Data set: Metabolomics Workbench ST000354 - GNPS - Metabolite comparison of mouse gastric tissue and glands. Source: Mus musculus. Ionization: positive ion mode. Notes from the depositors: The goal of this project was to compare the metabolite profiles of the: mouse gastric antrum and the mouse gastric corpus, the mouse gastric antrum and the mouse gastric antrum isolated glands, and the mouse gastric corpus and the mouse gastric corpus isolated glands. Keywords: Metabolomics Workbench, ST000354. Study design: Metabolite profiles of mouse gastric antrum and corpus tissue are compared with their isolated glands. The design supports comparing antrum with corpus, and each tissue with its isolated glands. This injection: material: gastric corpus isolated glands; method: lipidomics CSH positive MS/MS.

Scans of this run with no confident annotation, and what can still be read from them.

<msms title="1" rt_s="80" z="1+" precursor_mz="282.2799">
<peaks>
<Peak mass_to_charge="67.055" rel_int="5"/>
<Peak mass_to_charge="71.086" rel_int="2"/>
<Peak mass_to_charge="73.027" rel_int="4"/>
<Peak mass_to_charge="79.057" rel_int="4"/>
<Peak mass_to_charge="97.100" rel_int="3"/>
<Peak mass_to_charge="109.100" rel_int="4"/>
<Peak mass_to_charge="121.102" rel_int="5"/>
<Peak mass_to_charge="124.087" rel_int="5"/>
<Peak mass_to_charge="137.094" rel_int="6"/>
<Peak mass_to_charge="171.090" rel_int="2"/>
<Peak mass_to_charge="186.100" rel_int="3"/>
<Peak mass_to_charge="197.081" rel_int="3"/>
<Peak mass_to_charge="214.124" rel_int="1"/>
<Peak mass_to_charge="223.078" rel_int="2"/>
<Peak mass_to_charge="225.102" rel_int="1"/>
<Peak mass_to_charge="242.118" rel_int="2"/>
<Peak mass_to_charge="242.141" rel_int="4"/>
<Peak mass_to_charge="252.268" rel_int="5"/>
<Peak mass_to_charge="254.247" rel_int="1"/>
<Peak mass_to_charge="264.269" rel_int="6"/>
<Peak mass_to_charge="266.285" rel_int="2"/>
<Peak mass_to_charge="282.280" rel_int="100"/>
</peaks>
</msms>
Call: Ion formula probably C18H36NO+.

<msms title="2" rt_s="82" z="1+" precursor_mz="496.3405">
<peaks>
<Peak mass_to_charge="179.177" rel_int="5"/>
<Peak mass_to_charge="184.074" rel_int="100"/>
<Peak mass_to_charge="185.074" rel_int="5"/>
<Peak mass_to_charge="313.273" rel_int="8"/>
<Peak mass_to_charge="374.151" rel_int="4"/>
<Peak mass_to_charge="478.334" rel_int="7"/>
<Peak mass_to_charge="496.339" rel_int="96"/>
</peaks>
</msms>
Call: The ion is C24H51NO7P+. Likely class: Glycerophospholipids. A better scan would help confirm this.
Peaks:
  184.074 = C5H15NO4P+
  313.273 = C19H37O3+
  496.339 = C24H51NO7P+ (precursor)

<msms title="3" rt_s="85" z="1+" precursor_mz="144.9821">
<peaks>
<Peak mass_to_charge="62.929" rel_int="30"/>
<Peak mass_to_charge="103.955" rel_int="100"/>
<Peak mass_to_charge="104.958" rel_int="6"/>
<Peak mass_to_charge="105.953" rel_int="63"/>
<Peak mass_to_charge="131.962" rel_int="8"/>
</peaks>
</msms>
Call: Likely inorganic or metal-containing ion.

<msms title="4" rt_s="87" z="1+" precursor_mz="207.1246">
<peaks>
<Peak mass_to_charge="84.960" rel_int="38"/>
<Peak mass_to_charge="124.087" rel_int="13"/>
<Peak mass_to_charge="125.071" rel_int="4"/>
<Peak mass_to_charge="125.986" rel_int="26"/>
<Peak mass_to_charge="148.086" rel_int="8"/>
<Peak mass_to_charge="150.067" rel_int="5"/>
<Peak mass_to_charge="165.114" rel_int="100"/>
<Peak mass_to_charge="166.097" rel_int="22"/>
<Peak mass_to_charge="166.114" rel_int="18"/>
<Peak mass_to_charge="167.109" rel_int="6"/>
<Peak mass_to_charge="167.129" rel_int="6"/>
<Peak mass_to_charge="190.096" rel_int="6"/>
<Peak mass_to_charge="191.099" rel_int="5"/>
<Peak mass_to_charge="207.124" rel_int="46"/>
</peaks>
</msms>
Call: Ion C10H15N4O+, likely [M+H]+ of C10H14N4O; structure open.
Peaks:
  124.087 = C6H10N3+ (loss of C4H5NO)
  125.071 = C6H9N2O+ (loss of C4H6N2)
  148.086 = C8H10N3+ (loss of C2H5NO)
  150.067 = C7H8N3O+ (loss of C3H7N)
  165.114 = C8H13N4+ (loss of C2H2O)
  166.097 = C8H12N3O+ (loss of C2H3N)
  207.124 = C10H15N4O+ (precursor)

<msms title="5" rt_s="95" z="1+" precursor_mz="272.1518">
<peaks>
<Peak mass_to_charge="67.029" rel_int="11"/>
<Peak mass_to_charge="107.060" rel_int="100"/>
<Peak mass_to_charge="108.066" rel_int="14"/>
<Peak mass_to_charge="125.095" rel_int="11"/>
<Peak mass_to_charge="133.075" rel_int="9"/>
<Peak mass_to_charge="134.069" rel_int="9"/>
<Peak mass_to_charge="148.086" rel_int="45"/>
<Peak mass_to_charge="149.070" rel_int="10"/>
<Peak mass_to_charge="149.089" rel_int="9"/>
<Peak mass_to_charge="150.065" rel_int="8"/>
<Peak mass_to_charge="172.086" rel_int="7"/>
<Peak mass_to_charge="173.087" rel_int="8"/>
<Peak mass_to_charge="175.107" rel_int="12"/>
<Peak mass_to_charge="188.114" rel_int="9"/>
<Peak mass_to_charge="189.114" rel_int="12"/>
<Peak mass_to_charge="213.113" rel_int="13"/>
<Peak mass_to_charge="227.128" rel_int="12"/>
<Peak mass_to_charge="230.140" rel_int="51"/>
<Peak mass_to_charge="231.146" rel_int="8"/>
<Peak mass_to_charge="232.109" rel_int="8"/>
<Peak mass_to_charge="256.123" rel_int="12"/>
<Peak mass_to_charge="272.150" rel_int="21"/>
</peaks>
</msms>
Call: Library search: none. Ranked ion formulas (unconfirmed): C14H18N5O+ 0.12. Precursor loses C2H2O to 230.140. By mass alone: 172.086 C10H10N3+, 148.086 C8H10N3+, 107.060 C6H7N2+, 67.029 C3H3N2+.

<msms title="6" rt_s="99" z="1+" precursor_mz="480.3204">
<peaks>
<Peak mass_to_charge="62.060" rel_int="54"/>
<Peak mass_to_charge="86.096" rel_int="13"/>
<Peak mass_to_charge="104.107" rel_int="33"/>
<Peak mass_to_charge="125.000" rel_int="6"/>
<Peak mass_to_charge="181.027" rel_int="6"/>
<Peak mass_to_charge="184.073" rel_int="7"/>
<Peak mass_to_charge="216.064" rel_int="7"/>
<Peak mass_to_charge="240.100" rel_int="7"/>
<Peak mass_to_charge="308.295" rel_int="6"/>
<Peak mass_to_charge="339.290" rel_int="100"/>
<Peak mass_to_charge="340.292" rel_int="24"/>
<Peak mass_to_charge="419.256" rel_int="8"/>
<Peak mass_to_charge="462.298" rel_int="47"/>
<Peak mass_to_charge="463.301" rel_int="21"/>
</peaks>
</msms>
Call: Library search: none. No confident formula. By mass alone: 104.107 C5H14NO+, 86.096 C5H12N+, 62.060 C2H8NO+. Commonly read as 104.107 (choline), though other structures fit.

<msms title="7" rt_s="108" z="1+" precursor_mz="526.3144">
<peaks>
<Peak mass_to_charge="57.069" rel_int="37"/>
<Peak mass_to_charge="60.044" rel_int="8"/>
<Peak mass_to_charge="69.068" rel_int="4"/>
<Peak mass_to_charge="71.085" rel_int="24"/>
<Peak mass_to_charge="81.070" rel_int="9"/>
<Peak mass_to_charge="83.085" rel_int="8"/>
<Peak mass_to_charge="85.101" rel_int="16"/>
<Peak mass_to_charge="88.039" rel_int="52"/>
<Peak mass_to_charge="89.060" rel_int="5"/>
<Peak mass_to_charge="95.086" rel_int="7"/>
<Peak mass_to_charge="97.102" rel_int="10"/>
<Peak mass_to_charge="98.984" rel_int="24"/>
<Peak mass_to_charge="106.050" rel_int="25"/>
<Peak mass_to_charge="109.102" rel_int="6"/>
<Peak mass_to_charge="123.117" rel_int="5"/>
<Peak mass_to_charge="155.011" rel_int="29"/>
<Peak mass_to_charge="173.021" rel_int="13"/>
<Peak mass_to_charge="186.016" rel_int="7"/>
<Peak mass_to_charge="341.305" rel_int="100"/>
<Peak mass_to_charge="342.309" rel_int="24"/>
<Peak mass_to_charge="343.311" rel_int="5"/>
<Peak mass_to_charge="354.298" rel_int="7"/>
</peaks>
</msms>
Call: Tentatively the lipid LPS 18:0 (C24H48NO9P, [M+H]+).
Peaks:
  57.069 = C4H9+
  60.044 = C2H6NO+
  71.085 = C5H11+
  81.070 = C6H9+
  83.085 = C6H11+
  85.101 = C6H13+
  88.039 = C3H6NO2+
  89.060 = C4H9O2+
  95.086 = C7H11+
  97.102 = C7H13+
  98.984 = H4O4P+
  106.050 = C3H8NO3+
  109.102 = C8H13+
  123.117 = C9H15+
  155.011 = C3H8O5P+
  173.021 = C3H10O6P+
  186.016 = C3H9NO6P+
  341.305 = C21H41O3+

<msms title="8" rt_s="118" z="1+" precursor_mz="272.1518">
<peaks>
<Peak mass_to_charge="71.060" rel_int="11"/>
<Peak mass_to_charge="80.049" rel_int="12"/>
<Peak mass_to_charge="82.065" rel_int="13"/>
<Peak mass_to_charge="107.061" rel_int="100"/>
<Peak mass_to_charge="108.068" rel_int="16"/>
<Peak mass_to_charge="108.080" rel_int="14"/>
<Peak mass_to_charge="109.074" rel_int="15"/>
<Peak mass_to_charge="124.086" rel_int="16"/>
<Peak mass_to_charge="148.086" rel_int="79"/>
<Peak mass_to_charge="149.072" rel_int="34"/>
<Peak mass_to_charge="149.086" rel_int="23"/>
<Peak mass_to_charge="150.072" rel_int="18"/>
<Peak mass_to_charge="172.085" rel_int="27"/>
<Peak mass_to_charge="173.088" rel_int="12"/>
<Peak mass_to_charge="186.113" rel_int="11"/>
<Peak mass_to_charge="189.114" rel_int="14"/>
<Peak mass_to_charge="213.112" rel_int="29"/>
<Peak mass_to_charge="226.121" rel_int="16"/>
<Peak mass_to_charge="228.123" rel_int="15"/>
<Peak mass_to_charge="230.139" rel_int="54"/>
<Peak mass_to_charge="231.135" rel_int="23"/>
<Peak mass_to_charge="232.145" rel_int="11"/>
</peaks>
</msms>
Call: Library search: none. No confident formula. By mass alone: 124.086 C6H10N3+, 108.080 C7H10N+, 107.061 C6H7N2+, 82.065 C5H8N+, 80.049 C5H6N+, 71.060 C3H7N2+.

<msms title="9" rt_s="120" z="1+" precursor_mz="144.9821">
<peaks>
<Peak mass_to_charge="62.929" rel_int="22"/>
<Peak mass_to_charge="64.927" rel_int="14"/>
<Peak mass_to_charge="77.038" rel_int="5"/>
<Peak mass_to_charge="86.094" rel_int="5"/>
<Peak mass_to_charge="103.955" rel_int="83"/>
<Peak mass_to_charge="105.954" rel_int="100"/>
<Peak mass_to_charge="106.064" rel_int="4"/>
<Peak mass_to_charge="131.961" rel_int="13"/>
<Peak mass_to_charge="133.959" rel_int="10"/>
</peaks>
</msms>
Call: Likely inorganic or metal-containing ion.

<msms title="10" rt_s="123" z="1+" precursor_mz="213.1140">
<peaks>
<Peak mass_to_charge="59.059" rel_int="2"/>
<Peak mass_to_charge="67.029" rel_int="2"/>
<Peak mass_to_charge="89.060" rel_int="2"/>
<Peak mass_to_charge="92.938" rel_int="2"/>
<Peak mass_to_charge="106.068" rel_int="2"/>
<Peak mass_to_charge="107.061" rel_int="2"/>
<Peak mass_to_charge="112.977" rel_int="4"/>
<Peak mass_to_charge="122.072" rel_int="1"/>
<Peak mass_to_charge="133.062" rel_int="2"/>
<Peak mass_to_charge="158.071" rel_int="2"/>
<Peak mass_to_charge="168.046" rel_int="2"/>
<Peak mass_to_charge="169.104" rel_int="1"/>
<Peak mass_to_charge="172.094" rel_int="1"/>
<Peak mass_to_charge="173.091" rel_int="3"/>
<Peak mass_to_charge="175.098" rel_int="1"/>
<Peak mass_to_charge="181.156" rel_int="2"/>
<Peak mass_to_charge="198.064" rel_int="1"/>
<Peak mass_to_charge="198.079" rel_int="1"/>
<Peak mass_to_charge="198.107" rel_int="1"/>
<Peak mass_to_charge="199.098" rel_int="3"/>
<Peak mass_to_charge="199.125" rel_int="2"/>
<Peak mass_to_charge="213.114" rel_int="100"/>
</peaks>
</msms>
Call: Ion formula probably C12H13N4+. A better scan would help confirm this.

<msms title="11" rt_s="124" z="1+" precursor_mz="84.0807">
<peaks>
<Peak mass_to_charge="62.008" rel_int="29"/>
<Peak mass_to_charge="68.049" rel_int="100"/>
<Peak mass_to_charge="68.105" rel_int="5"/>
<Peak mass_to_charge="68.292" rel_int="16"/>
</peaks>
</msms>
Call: Ion C5H10N+, likely [M+H]+ of C5H9N; structure open. A better scan would help confirm this.
Chance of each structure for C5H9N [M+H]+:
  Pivalonitrile, CC(C)(C)C#N: 0.14
  1-Piperideine, C1=NCCCC1: 0.10
  2-methyl-1-pyrroline, CC1=NCCC1: 0.04
  not listed: 0.72
Peaks:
  68.049 = C4H6N+ (loss of CH4)

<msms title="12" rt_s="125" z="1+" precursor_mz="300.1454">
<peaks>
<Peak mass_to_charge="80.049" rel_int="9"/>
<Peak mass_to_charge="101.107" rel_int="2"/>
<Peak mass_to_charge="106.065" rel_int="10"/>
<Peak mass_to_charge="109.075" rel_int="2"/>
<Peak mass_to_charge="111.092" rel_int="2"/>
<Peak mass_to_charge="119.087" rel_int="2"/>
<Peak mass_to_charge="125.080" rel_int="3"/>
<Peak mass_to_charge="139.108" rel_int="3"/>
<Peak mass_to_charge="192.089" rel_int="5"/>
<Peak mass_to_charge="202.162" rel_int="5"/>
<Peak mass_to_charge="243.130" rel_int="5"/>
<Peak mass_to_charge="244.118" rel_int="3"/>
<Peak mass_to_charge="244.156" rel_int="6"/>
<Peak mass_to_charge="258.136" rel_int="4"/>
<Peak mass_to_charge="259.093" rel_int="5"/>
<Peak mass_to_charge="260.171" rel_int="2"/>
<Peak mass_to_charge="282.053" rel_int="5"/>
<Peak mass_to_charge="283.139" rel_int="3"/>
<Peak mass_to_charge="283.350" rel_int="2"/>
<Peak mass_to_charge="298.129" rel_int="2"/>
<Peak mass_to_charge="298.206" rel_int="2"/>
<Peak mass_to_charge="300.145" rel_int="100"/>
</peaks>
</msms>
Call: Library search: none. No confident formula. By mass alone: 111.092 C6H11N2+, 106.065 C7H8N+, 101.107 C5H13N2+, 80.049 C5H6N+.

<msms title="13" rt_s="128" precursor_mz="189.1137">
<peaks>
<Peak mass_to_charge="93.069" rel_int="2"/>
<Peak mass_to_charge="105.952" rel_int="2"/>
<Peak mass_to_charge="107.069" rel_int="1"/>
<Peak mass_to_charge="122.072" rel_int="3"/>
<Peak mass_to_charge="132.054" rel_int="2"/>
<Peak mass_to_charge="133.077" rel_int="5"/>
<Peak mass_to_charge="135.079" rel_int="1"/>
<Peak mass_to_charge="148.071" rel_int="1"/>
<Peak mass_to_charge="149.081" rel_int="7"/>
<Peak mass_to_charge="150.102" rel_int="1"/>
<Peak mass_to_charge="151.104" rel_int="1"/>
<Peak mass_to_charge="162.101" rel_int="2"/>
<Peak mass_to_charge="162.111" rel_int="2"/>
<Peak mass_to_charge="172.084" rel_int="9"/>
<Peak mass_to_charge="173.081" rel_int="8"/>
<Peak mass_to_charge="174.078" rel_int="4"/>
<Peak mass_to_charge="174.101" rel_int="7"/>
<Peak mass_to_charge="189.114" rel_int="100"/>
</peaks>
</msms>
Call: Ion formula probably C10H13N4+. A better scan would help confirm this.

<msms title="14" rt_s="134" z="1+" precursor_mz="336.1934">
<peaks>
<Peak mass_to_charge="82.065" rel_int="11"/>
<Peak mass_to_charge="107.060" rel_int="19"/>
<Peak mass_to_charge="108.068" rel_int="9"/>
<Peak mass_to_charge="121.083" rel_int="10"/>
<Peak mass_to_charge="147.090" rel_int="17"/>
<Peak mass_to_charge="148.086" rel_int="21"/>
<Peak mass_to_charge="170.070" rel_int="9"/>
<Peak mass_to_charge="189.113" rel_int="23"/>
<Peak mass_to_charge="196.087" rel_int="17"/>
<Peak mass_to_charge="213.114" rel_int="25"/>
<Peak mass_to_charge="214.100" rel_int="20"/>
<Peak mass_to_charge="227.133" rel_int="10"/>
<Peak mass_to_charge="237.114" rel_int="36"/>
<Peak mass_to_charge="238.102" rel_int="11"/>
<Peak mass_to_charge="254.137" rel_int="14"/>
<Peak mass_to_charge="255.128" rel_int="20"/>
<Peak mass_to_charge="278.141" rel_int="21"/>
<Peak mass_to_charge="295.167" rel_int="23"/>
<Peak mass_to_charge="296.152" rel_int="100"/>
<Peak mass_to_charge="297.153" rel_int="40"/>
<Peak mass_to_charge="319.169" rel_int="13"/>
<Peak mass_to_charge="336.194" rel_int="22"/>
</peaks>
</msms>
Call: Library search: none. No confident formula. By mass alone: 107.060 C6H7N2+, 82.065 C5H8N+.

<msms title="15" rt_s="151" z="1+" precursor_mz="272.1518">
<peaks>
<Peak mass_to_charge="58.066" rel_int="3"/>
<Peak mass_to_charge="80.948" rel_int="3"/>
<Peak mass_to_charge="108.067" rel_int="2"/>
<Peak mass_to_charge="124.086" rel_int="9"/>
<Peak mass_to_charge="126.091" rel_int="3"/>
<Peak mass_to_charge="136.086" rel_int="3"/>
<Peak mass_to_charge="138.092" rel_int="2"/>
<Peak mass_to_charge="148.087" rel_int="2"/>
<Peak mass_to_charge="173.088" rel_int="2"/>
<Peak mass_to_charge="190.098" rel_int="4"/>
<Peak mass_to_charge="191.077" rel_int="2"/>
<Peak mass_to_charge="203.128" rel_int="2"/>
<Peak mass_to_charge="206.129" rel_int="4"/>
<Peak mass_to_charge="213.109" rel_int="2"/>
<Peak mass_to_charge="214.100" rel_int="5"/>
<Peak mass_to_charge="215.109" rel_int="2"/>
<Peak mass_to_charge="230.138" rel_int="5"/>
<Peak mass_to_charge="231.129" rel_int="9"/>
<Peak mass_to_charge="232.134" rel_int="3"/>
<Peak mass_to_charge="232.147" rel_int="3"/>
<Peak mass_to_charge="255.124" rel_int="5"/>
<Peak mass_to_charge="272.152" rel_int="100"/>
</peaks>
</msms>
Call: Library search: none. No confident formula. Precursor loses NH3 to 255.124. By mass alone: 148.087 C8H10N3+, 138.092 C8H12NO+, 124.086 C6H10N3+, 58.066 C3H8N+.
